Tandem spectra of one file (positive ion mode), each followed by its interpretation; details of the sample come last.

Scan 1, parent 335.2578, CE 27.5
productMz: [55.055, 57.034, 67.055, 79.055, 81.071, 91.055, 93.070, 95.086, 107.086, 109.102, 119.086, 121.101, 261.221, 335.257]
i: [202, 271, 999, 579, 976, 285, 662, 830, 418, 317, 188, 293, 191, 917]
ann: ["C4H7+", "C3H5O+", "C5H7+", "C6H7+", "C6H9+", "C7H7+", "C7H9+", "C7H11+", "C8H11+", "C8H13+", "C9H11+", "C9H13+", "C18H29O+", "C21H35O3+ (precursor)"]
ID: Tentatively the lipid MG 18:3 (C21H36O4, [M+H-H2O]+). (p = 0.60).

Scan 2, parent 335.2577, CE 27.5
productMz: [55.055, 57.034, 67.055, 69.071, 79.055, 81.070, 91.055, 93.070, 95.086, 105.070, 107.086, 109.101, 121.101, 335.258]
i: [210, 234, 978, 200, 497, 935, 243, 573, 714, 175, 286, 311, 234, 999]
ann: ["C4H7+", "C3H5O+", "C5H7+", "C5H9+", "C6H7+", "C6H9+", "C7H7+", "C7H9+", "C7H11+", "C8H9+", "C8H11+", "C8H13+", "C9H13+", "C21H35O3+ (precursor)"]
ID: Tentatively the lipid MG 18:3 (C21H36O4, [M+H-H2O]+). (p = 0.60).

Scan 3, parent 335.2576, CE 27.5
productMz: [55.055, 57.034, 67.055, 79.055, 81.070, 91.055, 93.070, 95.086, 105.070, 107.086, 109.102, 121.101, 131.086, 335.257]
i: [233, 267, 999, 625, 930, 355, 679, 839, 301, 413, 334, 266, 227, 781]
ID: Low-mass fragments fit 131.086 C10H11+, 121.101 C9H13+, 109.102 C8H13+, 107.086 C8H11+, 105.070 C8H9+, 95.086 C7H11+, 93.070 C7H9+, 91.055 C7H7+, 81.070 C6H9+, 79.055 C6H7+. Often a marker: 91.055 (benzyl or tropylium); isomers are possible.

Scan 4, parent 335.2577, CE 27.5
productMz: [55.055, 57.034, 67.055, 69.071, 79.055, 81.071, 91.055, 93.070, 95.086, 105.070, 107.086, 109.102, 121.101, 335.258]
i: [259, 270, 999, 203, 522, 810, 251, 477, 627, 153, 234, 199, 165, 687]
ann: ["C4H7+", "C3H5O+", "C5H7+", "C5H9+", "C6H7+", "C6H9+", "C7H7+", "C7H9+", "C7H11+", "C8H9+", "C8H11+", "C8H13+", "C9H13+", "C21H35O3+ (precursor)"]
ID: Tentatively the lipid MG 18:3 (C21H36O4, [M+H-H2O]+). (p = 0.60).

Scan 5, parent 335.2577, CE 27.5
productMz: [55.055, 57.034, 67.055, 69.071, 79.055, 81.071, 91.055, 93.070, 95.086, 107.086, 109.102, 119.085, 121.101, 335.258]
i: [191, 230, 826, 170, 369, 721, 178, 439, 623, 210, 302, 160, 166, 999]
ann: ["C4H7+", "C3H5O+", "C5H7+", "C5H9+", "C6H7+", "C6H9+", "C7H7+", "C7H9+", "C7H11+", "C8H11+", "C8H13+", "C9H11+", "C9H13+", "C21H35O3+ (precursor)"]
ID: Tentatively the lipid MG 18:3 (C21H36O4, [M+H-H2O]+). (p = 0.60).

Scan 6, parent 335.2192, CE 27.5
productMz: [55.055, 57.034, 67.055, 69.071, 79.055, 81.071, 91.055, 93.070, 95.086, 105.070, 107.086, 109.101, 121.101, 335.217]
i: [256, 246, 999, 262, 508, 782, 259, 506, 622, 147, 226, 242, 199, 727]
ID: Low-mass fragments fit 121.101 C9H13+, 109.101 C8H13+, 107.086 C8H11+, 105.070 C8H9+, 95.086 C7H11+, 93.070 C7H9+, 91.055 C7H7+, 81.071 C6H9+, 79.055 C6H7+. Often a marker: 91.055 (benzyl or tropylium); isomers are possible.

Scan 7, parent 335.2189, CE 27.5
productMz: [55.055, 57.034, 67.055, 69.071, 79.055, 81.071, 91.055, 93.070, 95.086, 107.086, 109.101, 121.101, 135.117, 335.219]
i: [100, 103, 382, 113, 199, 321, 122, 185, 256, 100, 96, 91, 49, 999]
ann: ["C4H7+", "C3H5O+", "C5H7+", "C5H9+", "C6H7+", "C6H9+", "C7H7+", "C7H9+", "C7H11+", "C8H11+", "C8H13+", "C9H13+", "C10H15+", "C18H32NaO4+ (precursor)"]
ID: Ion C18H32NaO4+, likely [M+Na]+ of C18H32O4; structure open. (p = 0.76).

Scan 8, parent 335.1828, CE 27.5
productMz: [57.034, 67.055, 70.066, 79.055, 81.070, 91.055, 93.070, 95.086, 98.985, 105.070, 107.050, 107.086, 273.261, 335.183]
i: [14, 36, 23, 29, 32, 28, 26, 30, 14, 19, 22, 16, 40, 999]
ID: Low-mass fragments fit 107.086 C8H11+, 107.050 C7H7O+, 105.070 C8H9+, 95.086 C7H11+, 93.070 C7H9+, 91.055 C7H7+, 81.070 C6H9+, 79.055 C6H7+, 70.066 C4H8N+. Often a marker: 91.055 (benzyl or tropylium), 70.066 (proline immonium); isomers are possible.

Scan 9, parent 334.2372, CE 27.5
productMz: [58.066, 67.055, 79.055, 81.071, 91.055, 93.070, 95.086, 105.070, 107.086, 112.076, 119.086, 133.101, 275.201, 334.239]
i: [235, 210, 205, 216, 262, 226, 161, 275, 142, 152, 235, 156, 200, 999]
ann: ["C3H8N+", "C5H7+", "C6H7+", "C6H9+", "C7H7+", "C7H9+", "C7H11+", "C8H9+", "C8H11+", "C6H10NO+", "C9H11+", "C10H13+", "C18H27O2+", "C20H32NO3+ (precursor)"]
ID: Tentative composition C20H32NO3+. (p = 0.80).

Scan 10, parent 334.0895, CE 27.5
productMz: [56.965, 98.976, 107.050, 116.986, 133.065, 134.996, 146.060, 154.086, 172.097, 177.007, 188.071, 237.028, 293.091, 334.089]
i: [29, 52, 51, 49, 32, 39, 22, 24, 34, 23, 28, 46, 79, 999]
ann: [null, null, "C7H7O+", null, "C9H9O+", null, "C9H8NO+", "C8H12NO2+", "C8H14NO3+", null, "C11H10NO2+", "C10H7NO6+•", "C14H15NO6+•", "C14H17NNaO7+ (precursor)"]
ID: Tentative composition C14H17NNaO7+. (p = 0.68).
Possible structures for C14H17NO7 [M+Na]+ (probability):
Dhurrin, N#CC(OC1OC(CO)C(O)C(O)C1O)c1ccc(O)cc1: 0.20
something else: 0.80

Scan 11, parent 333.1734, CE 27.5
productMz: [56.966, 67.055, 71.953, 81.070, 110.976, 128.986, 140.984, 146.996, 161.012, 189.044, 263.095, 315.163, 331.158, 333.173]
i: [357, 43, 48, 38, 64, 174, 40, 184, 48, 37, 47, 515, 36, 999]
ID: Likely calcium adduct ion: CaC18H29O3+. (p = 0.52).

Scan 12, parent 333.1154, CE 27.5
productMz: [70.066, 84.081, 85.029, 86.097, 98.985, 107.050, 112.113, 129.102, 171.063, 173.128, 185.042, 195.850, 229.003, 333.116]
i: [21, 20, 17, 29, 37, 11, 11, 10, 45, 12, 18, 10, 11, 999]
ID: Precursor loses C6H10O5 to 171.063. Low-mass fragments fit 129.102 C6H13N2O+, 112.113 C7H14N+, 107.050 C7H7O+, 86.097 C5H12N+, 85.029 C4H5O2+, 84.081 C5H10N+. Often a marker: 86.097 (leucine or isoleucine immonium), 84.081 (lysine or pipecolate immonium); isomers are possible.

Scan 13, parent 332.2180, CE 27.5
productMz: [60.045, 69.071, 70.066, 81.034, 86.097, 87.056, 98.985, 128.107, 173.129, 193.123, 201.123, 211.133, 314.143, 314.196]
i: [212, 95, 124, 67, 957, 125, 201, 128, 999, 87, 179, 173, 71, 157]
ann: ["C2H6NO+", "C5H9+", "C4H8N+", "C5H5O+", "C5H12N+", "C3H7N2O+", null, "C7H14NO+", "C8H17N2O2+", "C12H17O2+", "C9H17N2O3+", "C12H19O3+", null, null]
ID: Ion C15H30N3O5+, likely [M+H]+ of C15H29N3O5; structure open. (p = 0.94).
Possible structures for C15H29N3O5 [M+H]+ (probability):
Ser-Ile-Ile, CCC(C)C(NC(=O)C(NC(=O)C(N)CO)C(C)CC)C(=O)O: 0.06
Ser-Leu-Leu, CC(C)CC(NC(=O)C(CC(C)C)NC(=O)C(N)CO)C(=O)O: 0.05
Ser-Leu-Ile, CCC(C)C(NC(=O)C(CC(C)C)NC(=O)C(N)CO)C(=O)O: 0.04
something else: 0.85

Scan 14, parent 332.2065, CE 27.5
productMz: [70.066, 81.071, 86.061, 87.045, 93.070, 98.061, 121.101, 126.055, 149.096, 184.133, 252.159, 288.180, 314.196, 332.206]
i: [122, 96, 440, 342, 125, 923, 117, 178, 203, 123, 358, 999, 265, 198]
ann: ["C4H8N+", "C6H9+", "C4H8NO+", "C4H7O2+", "C7H9+", "C5H8NO+", "C9H13+", "C6H8NO2+", "C10H13O+", "C10H18NO2+", "C14H22NO3+", "C14H26NO5+", "C16H28NO5+", "C16H30NO6+ (precursor)"]
ID: Ion C16H30NO6+, likely [M+H]+ of C16H29NO6; structure open. Class: Carboxylic acids and derivatives. (p = 0.87).

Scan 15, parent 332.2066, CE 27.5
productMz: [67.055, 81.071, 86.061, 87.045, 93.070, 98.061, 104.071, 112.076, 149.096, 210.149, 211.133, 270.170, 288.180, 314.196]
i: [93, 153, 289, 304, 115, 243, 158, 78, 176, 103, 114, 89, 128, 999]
ann: ["C5H7+", "C6H9+", "C4H8NO+", "C4H7O2+", "C7H9+", "C5H8NO+", "C4H10NO2+", "C6H10NO+", "C10H13O+", "C12H20NO2+", "C12H19O3+", "C14H24NO4+", null, null]
ID: Ion C16H30NO6+, likely [M+H]+ of C16H29NO6; structure open. (p = 0.78).

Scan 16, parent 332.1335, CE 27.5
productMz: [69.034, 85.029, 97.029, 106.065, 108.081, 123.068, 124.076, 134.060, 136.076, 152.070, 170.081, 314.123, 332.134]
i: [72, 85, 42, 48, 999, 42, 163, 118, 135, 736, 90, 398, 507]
ann: ["C4H5O+", "C4H5O2+", "C5H5O2+", "C7H8N+", "C7H10N+", null, "C7H10NO+", "C8H8NO+", "C8H10NO+", "C8H10NO2+", "C8H12NO3+", null, "C14H22NO8+ (precursor)"]
ID: Tentatively Pyridoxine + O-Hex, Cc1ncc(COC2OC(CO)C(O)C(O)C2O)c(CO)c1O or a related isomer (C14H21NO8, [M+H]+). Class: Pyridines and derivatives. (p = 0.68).
Possible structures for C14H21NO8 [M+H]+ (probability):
Pyridoxine + O-Hex, Cc1ncc(COC2OC(CO)C(O)C(O)C2O)c(CO)c1O: 0.24
Cc1ncc(COCC2OC(O)C(O)C(O)C2O)c(CO)c1O: 0.06
Cc1ncc(COC2(CO)OC(CO)C(O)C2O)c(CO)c1O: 0.04
something else: 0.66

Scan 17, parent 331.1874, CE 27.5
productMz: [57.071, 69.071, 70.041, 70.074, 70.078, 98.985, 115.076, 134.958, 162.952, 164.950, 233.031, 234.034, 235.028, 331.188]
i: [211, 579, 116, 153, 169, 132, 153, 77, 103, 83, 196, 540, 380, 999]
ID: Tentative composition C18H28NaO4+. The call may need more than this one scan.

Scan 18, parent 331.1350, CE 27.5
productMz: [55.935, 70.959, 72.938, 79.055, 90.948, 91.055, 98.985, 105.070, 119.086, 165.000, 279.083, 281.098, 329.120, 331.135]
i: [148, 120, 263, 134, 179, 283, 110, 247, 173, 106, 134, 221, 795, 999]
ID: Likely iron adduct ion: FeC18H27O2+. (p = 0.72).

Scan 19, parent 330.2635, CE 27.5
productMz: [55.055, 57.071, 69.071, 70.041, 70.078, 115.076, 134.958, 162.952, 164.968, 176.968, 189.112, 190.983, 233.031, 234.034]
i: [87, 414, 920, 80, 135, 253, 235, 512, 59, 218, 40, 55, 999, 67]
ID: Tentative composition C18H36NO4+. Some main peaks are unassigned, so the spectrum may be mixed.

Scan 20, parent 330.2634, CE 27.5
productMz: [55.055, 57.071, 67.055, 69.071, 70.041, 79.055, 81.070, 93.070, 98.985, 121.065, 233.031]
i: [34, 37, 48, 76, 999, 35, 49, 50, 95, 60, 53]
ann: [null, null, "C5H7+", "C5H9+", null, null, "C6H9+", "C7H9+", null, "C8H9O+", null]
ID: Tentative composition C18H36NO4+. (p = 0.86).

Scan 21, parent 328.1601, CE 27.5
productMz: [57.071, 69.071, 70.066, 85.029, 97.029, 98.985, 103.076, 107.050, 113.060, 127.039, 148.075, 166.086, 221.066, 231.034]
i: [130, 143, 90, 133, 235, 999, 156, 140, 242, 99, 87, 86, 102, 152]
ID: Low-mass fragments fit 127.039 C6H7O3+, 113.060 C6H9O2+, 107.050 C7H7O+, 103.076 C5H11O2+, 97.029 C5H5O2+, 85.029 C4H5O2+.

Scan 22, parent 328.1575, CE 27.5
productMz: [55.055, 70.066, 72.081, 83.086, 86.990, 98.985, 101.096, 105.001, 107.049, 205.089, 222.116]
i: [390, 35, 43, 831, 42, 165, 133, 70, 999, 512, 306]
ann: ["C4H7+", null, "C4H10N+", "C6H11+", "C3H3OS+", null, "C6H13O+", "C3H5O2S+", "C7H7O+", "C9H17O3S+", "C9H20NO3S+"]
ID: Tentative composition C16H26NO4S+. (p = 0.78).

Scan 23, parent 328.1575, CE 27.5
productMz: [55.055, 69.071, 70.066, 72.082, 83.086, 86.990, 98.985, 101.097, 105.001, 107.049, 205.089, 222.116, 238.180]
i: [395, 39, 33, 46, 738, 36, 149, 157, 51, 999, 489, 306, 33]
ann: ["C4H7+", null, null, "C4H10N+", "C6H11+", null, null, "C6H13O+", "C3H5O2S+", "C7H7O+", "C9H17O3S+", "C9H20NO3S+", null]
ID: Tentative composition C16H26NO4S+. (p = 0.78).

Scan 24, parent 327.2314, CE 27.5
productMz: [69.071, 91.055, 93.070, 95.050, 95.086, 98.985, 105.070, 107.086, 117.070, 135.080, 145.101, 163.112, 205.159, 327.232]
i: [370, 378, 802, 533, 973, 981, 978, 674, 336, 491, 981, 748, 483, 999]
ann: ["C5H9+", "C7H7+", "C7H9+", "C6H7O+", "C7H11+", null, "C8H9+", "C8H11+", "C9H9+", "C9H11O+", "C11H13+", "C11H15O+", "C14H21O+", "C22H31O2+ (precursor)"]
ID: Ion C22H31O2+, likely [M+H]+ of C22H30O2; structure open. (p = 0.75).

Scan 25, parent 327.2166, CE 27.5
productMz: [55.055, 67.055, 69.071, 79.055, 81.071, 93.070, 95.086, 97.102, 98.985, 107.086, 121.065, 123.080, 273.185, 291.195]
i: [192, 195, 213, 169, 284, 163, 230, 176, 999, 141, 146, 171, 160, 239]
ann: ["C4H7+", "C5H7+", "C5H9+", "C6H7+", "C6H9+", "C7H9+", "C7H11+", "C7H13+", null, "C8H11+", "C8H9O+", "C8H11O+", null, "C18H27O3+"]
ID: Ion C18H31O5+, likely [M+H]+ of C18H30O5; structure open. (p = 0.74).

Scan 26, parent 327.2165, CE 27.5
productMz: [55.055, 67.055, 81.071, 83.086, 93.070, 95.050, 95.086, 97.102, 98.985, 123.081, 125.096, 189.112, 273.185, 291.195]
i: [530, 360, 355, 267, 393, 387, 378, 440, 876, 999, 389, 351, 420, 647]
ann: ["C4H7+", "C5H7+", "C6H9+", "C6H11+", "C7H9+", "C6H7O+", "C7H11+", "C7H13+", null, "C8H11O+", "C8H13O+", "C9H17O4+", "C18H25O2+", "C18H27O3+"]
ID: Ion C18H31O5+, likely [M+H]+ of C18H30O5; structure open. (p = 0.74).

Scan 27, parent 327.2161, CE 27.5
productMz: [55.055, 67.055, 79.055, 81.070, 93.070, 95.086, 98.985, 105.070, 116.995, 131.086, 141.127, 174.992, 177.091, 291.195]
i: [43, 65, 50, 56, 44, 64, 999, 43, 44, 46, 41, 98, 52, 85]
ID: Ion C18H31O5+, likely [M+H]+ of C18H30O5; structure open. Some main peaks are unassigned, so the spectrum may be mixed.

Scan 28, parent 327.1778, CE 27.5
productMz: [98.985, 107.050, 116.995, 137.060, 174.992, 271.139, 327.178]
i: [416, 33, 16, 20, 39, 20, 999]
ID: Candidate ion formulas, none certain: C15H28NaO6+ (score 0.12, explains 65%). Low-mass fragments fit 107.050 C7H7O+.

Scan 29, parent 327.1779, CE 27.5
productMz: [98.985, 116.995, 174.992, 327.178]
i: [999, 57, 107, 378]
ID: Candidate ion formulas, none certain: C15H28NaO6+ (score 0.11, explains 67%).

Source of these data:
Species named by the depositors: Cucurbita moschata
Acquired on: Q Exactive
Dataset: Reference metabolome of Cucurbita moschata, several tissues, redundant spectra removed
